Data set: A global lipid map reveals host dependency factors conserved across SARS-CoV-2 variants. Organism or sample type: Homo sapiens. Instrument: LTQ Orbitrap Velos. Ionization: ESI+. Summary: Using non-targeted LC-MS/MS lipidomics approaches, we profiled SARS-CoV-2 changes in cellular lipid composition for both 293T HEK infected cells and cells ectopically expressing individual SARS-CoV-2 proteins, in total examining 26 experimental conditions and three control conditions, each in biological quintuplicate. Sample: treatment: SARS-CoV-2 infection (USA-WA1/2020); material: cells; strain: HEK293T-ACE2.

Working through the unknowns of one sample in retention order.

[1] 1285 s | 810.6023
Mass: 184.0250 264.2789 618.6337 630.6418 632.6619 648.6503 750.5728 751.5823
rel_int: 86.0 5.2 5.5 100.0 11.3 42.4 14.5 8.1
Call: Ion formula probably C46H85NO8P+. This scan alone may not settle the call. Some main peaks are unassigned, so the spectrum may be mixed.

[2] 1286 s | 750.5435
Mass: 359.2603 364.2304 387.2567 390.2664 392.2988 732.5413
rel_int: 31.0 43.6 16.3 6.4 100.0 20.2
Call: The ion is C43H77NO7P+. This scan alone may not settle the call.

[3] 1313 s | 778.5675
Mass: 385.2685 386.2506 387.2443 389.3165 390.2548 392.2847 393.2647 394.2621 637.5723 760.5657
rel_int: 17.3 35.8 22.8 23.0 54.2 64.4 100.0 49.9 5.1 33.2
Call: Ion formula probably C45H79NO7P+. What was isolated is the M+2 isotope of that ion.

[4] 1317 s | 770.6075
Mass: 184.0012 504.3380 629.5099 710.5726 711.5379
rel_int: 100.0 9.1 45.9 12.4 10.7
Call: Likely the lipid PC O-36:3 (C44H84NO7P, [M+H]+). Confidence 0.72.
Fragment ions: 184.0012: C3H7NO6P+

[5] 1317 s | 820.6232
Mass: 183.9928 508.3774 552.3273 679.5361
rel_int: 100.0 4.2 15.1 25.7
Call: A weak lead: PC 40:4, C48H88NO8P, [M+H-H2O]+. Confidence 0.53.
Fragment ions: 183.9928: C7H5O4P+•; 508.3774: C26H55NO6P+

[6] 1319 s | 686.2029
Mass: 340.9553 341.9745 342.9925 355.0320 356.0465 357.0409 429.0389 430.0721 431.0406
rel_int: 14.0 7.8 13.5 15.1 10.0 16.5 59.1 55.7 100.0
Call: Reads as siloxane background ion. This scan alone may not settle the call. Confidence 0.93.

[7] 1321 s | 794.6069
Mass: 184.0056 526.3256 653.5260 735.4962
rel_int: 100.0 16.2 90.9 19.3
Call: A weak lead: PC O-36:2, C44H86NO7P, [M+Na]+. This scan alone may not settle the call. Confidence 0.57.
Fragment ions: 653.5260: C37H75NaO5P+

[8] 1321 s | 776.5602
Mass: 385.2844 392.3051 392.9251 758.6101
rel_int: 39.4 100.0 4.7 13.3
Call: Ion formula probably C45H79NO7P+. This scan alone may not settle the call.

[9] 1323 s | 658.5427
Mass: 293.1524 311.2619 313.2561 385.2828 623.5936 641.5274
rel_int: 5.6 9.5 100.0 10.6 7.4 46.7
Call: The ion is C41H72NO5+. This scan alone may not settle the call. Some main peaks are unassigned, so the spectrum may be mixed.

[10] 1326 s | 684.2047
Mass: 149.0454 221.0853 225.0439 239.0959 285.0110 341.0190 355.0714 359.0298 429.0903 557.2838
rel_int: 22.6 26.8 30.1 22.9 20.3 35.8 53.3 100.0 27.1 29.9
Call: Reads as siloxane background ion. Confidence 0.95.

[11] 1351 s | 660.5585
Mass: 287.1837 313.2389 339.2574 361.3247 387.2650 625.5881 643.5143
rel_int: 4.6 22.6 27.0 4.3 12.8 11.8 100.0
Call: The ion is C41H74NO5+. This scan alone may not settle the call.

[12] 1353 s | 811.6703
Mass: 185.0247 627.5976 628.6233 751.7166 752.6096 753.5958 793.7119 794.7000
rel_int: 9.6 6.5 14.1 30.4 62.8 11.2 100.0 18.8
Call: Ion formula probably C47H92N2O6P+. This scan alone may not settle the call. Some main peaks are unassigned, so the spectrum may be mixed.

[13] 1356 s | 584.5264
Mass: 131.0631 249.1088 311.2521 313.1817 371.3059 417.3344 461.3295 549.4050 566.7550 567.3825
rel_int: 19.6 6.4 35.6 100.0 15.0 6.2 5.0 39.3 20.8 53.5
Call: Ion formula probably C35H70NO5+. Some main peaks are unassigned, so the spectrum may be mixed.

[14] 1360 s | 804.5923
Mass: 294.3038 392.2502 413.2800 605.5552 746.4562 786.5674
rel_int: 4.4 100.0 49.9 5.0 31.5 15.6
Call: The ion is C47H83NO7P+. Likely class: Glycerophospholipids. This scan alone may not settle the call. Confidence 0.96.
Fragment ions: 392.2502: C30H32+•

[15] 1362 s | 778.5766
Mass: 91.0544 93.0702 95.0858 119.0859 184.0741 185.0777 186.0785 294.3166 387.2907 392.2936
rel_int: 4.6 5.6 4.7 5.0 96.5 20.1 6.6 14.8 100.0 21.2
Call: The ion is C45H81NO7P+. This scan alone may not settle the call. Confidence 0.95.
Fragment ions: 91.0544: C7H7+; 93.0702: C7H9+; 95.0858: C7H11+; 119.0859: C9H11+; 184.0741: C5H15NO4P+; 294.3166: C20H40N+; 387.2907: C25H39O3+; 392.2936: C20H43NO4P+

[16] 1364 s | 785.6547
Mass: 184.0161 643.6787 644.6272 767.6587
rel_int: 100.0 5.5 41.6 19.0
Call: A weak lead: PE-Cer 43:2;O2, C45H89N2O6P, [M+H]+. Confidence 0.61.
Fragment ions: 184.0161: C7H7NO3P+

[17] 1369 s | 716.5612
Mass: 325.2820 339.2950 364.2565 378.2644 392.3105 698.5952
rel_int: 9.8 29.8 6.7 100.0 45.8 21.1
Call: Ion formula probably C40H79NO7P+. This scan alone may not settle the call. Confidence 0.77.
Fragment ions: 378.2644: C22H36NO4+

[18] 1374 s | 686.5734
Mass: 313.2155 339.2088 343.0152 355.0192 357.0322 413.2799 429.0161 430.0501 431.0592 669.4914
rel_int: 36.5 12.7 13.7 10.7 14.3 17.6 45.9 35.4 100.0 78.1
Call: The ion is C43H76NO5+. This scan alone may not settle the call. Some main peaks are unassigned, so the spectrum may be mixed.

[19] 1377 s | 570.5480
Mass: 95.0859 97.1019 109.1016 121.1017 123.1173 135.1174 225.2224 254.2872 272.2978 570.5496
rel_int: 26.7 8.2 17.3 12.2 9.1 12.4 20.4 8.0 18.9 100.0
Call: Ion formula probably C35H72NO4+. This scan alone may not settle the call. Confidence 0.61.
Fragment ions: 95.0859: C7H11+; 97.1019: C7H13+; 109.1016: C8H13+; 121.1017: C9H13+; 123.1173: C9H15+; 135.1174: C10H15+; 225.2224: C15H29O+; 570.5496: C35H72NO4+ precursor

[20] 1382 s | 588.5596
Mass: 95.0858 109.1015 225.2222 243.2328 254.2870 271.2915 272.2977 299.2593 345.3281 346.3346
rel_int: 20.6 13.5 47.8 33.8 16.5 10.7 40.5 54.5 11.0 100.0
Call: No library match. No formula scored well. Fragments with one fitting formula: 109.1015 C8H13+, 95.0858 C7H11+.

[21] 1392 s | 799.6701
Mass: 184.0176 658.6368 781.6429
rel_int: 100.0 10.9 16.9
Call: The ion is C46H92N2O6P+. This scan alone may not settle the call.

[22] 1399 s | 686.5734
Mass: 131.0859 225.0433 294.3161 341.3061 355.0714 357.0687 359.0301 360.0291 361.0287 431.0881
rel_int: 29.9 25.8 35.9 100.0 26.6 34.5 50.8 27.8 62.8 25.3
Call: The ion is C43H76NO5+.

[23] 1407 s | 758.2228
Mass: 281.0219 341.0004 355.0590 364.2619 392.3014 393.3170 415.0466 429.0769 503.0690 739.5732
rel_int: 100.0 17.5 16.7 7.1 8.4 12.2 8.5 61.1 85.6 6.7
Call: Reads as siloxane background ion. This scan alone may not settle the call. Confidence 0.93.

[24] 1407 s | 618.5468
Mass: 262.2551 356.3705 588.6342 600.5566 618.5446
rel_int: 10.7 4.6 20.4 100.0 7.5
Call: Ion formula probably C39H72NO4+. This scan alone may not settle the call. Some main peaks are unassigned, so the spectrum may be mixed.

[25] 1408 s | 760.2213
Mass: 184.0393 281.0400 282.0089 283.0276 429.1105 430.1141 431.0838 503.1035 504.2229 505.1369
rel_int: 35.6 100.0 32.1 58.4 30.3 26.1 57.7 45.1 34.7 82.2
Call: Reads as siloxane background ion. This scan alone may not settle the call. Confidence 0.93.

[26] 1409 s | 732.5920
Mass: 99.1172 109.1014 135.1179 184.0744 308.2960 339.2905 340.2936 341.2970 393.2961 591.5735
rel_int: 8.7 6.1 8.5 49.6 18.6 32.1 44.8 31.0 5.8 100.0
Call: Ion formula probably C41H83NO7P+. Confidence 0.81.
Fragment ions: 99.1172: C7H15+; 109.1014: C8H13+; 135.1179: C10H15+; 184.0744: C5H15NO4P+; 308.2960: C20H38NO+; 339.2905: C21H39O3+; 591.5735: C39H75O3+

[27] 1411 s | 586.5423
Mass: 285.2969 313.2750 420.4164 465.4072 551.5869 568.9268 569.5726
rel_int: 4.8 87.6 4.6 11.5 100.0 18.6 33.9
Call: The ion is C35H72NO5+. Some main peaks are unassigned, so the spectrum may be mixed.

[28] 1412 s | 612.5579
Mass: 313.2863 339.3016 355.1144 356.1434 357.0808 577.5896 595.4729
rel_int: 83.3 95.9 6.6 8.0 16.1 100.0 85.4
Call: The ion is C37H74NO5+. This scan alone may not settle the call. Some main peaks are unassigned, so the spectrum may be mixed.

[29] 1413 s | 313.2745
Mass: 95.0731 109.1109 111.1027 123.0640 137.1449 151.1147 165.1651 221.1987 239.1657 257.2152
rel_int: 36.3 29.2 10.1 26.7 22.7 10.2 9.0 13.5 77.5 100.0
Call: Ion formula probably C19H37O3+. This scan alone may not settle the call. Some main peaks are unassigned, so the spectrum may be mixed.

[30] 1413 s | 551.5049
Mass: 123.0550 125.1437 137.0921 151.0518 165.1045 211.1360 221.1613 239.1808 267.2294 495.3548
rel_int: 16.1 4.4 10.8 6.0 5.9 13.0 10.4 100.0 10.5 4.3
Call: Ion formula probably C35H67O4+. This scan alone may not settle the call. Confidence 0.69.
Fragment ions: 239.1808: C18H23+

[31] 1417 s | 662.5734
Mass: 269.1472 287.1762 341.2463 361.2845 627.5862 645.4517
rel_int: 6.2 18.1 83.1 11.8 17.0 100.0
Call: Ion formula probably C41H76NO5+. This scan alone may not settle the call. Some main peaks are unassigned, so the spectrum may be mixed.

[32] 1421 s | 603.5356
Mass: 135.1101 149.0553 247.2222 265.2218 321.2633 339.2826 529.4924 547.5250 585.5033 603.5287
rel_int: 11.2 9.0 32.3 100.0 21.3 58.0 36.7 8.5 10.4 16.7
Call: The ion is C39H71O4+. This scan alone may not settle the call. Some main peaks are unassigned, so the spectrum may be mixed.

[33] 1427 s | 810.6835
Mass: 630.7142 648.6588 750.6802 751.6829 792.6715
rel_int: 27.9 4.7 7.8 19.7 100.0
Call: Likely the lipid HexCer 42:2;O2 (C48H91NO8, [M+H]+). Confidence 0.90.
Fragment ions: 751.6829: C47H91O6+; 792.6715: C48H90NO7+

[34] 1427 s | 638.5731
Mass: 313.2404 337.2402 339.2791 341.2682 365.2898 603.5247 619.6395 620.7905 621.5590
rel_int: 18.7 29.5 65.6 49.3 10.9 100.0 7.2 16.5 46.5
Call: Ion formula probably C39H76NO5+.
